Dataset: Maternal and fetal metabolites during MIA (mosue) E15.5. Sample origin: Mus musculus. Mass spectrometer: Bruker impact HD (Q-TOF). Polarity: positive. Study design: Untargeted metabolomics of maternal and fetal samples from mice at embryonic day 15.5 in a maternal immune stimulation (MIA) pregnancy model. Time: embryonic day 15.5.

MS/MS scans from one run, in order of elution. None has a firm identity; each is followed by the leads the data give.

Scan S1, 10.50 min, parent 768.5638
95.0857 83 C7H11+
115.0586 56
117.0702 40 C9H9+
119.0850 91 C9H11+
124.9998 81 C2H6O4P+
131.0851 42 C10H11+
140.0735 42
147.0806 42 C10H11O+
163.9728 52 C3H3NO5P+
184.0742 999 C12H10NO+
222.0259 52 C5H9N3O5P+
275.2847 47
284.8139 52
309.8021 44
341.3112 51
361.2664 44
425.9819 44
561.2628 44
616.6913 45
622.8104 44
625.4993 62
627.5353 618
628.5352 123
629.5467 64
630.5502 74
758.5544 59
765.5187 51
766.5229 115
-> C42H79N3O7P+; most likely C42H75N2O7P as [M+NH4]+. No structure assigned. (p = 0.73)

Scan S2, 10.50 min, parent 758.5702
125.0001 31
184.0733 999 C5H15NO4P+
185.0776 71
758.5702 348 C42H81NO8P+ precursor
-> A weak lead: PC 34:2, C42H80NO8P, [M+H]+. (p = 0.54)

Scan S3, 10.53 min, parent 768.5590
81.0729 45
82.0787 57
93.0690 42 C7H9+
120.9689 48 C2H2O4P+
124.9983 82
149.1301 42
164.0012 67
184.0738 999
184.8943 113
185.0733 67
186.1412 50
203.1835 56
210.9896 43 C7H4N2O4P+
229.1585 40 C16H21O+
341.3077 113
384.1492 60
395.3124 77
482.3206 42
549.3578 62
554.3624 43
627.5361 536
628.5348 160
723.5101 51
756.5539 48
758.5643 77
766.5672 108
766.6649 65
768.5644 420 C42H79N3O7P+ precursor
-> Best ion formula, uncertain: C42H79N3O7P+. A better scan would help confirm this. (p = 0.69)

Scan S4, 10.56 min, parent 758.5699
86.0968 14
124.9992 29
184.0736 999 C5H15NO4P+
185.0766 67
758.5689 380 C42H81NO8P+ precursor
-> A weak lead: PC 34:2, C42H80NO8P, [M+H]+. (p = 0.54)

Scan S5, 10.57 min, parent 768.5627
83.0876 48
125.0007 77
133.1041 54
164.0069 66
184.0747 999 C12H10NO+
185.0721 78
267.2747 93
330.2750 40 C17H36N3O3+
341.2661 56 C20H37O4+
341.3005 171
342.3106 86 C19H40N3O2+
352.8324 46
369.7972 43
395.3207 46
445.7919 51
505.3195 46
547.5172 40
560.3494 61
580.5453 40 C40H70NO+
624.4928 42
627.4467 64
627.5381 493
628.5284 261
629.5338 171
648.8044 42
751.4481 50
766.5023 101
766.5471 202
-> Best ion formula, uncertain: C42H79N3O7P+. A better scan would help confirm this. (p = 0.71)

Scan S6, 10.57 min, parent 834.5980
86.0952 19
124.9990 18
138.9084 18
141.0406 20
146.9798 51
161.0203 18
184.0736 999 C5H15NO4P+
301.8510 17
326.7952 19
450.3886 30
479.7462 18
510.6838 17
549.3775 18
570.2792 21
575.5059 19
598.4990 20
623.0479 19
630.5287 18
640.5889 18
645.4614 22
648.5208 34
653.5304 23
774.5837 18
807.9969 39
830.5729 50
831.5680 40
832.5720 57
834.5984 331 C48H85NO8P+ precursor
-> C48H85NO8P+; most likely C48H84NO8P as [M+H]+. No structure assigned. Class: Glycerophospholipids. (p = 0.89)

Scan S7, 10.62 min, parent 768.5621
155.1775 60
173.0944 40
178.1308 39
184.0743 999 C12H10NO+
185.0730 51
204.1799 54
216.9232 35
217.0411 32
245.1600 42
269.0922 56
341.3107 146
412.9508 35
529.3815 36
624.5120 49
625.5045 67
627.4766 78
627.5297 467
627.6674 32
628.5389 113
629.5322 44
630.5632 62
715.5365 33
723.2736 35
723.5026 49 C40H72N2O7P+ (loss of C2H7N)
744.9883 50
765.5079 50
766.5339 41
768.5641 240 C42H79N3O7P+ precursor
-> A weak lead: SM 37:6;O3, C42H75N2O7P, [M+NH4]+. A better scan would help confirm this. (p = 0.61)

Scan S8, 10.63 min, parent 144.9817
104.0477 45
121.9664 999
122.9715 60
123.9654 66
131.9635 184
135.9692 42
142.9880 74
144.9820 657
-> Reads as inorganic or metal-containing ion. (p = 0.80)

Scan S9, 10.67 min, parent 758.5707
125.0000 33
184.0735 999 C5H15NO4P+
185.0759 51
758.5692 452 C42H81NO8P+ precursor
-> A weak lead: PC 34:2, C42H80NO8P, [M+H]+. (p = 0.54)

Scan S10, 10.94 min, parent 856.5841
86.0954 32 C5H12N+
131.0861 16 C10H11+
146.9826 137 C4H4O4P+
153.1279 12
167.0415 12
184.0725 64
263.0869 14
311.2911 12 C20H39O2+
469.2827 12
507.3552 14
513.2350 23 C27H39NaO6P+
548.6577 12
632.4248 14
651.5309 28
652.5355 16 C37H76NNaO4P+
673.5203 165 C45H69O4+
674.5132 64
675.5297 24
725.5459 14
797.5090 130 C45H75NaO8P+ (loss of C3H9N)
798.4485 27
798.5141 63
799.5038 31 C44H75NNaO8P+•
852.5901 13
853.4507 20
853.5698 16
854.5730 30
856.5845 999 C48H84NNaO8P+ precursor
-> A weak lead: PC 40:6, C48H84NO8P, [M+Na]+. (p = 0.53)

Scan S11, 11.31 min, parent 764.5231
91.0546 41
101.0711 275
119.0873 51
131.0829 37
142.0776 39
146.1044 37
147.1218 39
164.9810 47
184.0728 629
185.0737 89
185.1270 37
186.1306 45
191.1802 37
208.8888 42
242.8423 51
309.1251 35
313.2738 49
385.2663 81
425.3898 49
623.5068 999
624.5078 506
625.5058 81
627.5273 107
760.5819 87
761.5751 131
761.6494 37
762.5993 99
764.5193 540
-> Ion formula C43H75NO8P+; adduct and structure open.

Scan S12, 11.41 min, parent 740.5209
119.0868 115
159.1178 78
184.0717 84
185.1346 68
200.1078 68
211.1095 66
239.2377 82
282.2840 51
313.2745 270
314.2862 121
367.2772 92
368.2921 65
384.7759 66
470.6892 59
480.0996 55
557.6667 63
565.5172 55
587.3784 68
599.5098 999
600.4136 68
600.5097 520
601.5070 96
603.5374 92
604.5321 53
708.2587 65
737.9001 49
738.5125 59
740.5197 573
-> Ion formula C41H75NO8P+; adduct and structure open.

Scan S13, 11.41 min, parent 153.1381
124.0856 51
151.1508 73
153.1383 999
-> Best ion formula, uncertain: C9H17N2+. A better scan would help confirm this.

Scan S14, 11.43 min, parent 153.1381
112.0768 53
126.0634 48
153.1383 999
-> Best ion formula, uncertain: C9H17N2+. A better scan would help confirm this.

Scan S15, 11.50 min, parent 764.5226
119.0876 73
184.0738 347
185.0778 108
187.0819 60
313.2758 75
354.9929 62
378.2722 40
395.2608 47
436.7678 43
506.2612 47 C27H41NO6P+
599.5009 83 C39H67O4+
621.4854 73
622.4871 66
623.4392 82 C36H64O6P+
623.5038 999 C41H67O4+
624.5068 385
625.4519 48
625.5135 237 C41H69O4+
626.5223 55
627.5344 102 C41H71O4+
719.4613 42 C41H68O8P+ (loss of C2H7N)
760.5749 184
761.5529 44
761.5958 60
762.5093 340
762.5869 51
762.8591 42
764.5206 725 C43H75NO8P+ precursor
-> Best ion formula, uncertain: C43H75NO8P+. (p = 0.80)

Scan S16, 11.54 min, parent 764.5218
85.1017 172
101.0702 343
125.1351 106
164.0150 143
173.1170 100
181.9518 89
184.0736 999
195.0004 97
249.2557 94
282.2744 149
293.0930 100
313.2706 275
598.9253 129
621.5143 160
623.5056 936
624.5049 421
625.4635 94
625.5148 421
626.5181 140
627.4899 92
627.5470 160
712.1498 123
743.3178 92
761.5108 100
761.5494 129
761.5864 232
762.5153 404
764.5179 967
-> Best ion formula, uncertain: C43H75NO8P+.

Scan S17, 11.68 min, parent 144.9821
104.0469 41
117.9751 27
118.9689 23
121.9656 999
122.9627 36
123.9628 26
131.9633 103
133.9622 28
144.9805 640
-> Reads as inorganic or metal-containing ion. (p = 0.80)

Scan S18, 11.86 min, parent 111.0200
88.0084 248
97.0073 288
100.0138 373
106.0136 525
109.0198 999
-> Best ion formula, uncertain: C2H8O3P+. A better scan would help confirm this. Some main peaks are unassigned, so the spectrum may be mixed.

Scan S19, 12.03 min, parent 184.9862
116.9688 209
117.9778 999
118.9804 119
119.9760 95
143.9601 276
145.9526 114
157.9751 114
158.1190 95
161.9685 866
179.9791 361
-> Reads as inorganic or metal-containing ion. (p = 0.80)
